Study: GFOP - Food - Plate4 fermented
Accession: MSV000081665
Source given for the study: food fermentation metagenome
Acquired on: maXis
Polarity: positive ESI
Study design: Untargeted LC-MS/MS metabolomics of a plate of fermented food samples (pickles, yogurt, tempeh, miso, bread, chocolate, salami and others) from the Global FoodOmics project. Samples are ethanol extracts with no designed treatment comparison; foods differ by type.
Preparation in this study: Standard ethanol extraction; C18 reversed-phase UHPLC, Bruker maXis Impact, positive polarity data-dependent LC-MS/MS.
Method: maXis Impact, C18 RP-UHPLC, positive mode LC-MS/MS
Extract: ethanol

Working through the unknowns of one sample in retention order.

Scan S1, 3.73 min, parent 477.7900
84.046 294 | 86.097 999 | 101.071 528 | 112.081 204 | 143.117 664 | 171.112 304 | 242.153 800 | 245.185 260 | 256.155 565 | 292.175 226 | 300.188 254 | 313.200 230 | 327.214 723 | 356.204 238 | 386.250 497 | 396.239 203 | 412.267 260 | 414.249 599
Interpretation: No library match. No confident formula. By mass alone: 101.071 C4H9N2O+, 86.097 C5H12N+. Possible markers: 86.097 (leucine or isoleucine immonium).

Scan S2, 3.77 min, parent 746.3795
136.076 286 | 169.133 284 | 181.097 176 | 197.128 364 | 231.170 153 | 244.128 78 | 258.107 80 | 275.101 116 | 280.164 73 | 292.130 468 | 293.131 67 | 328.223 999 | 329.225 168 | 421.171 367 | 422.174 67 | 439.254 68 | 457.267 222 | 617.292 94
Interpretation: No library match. No confident formula. By mass alone: 169.133 C9H17N2O+, 136.076 C8H10NO+. Possible markers: 136.076 (tyrosine immonium).

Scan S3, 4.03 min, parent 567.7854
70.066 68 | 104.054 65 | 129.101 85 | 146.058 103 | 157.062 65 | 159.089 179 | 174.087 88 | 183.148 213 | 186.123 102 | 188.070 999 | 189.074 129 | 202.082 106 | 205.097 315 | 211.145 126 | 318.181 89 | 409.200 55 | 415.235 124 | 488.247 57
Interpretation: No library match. No confident formula.
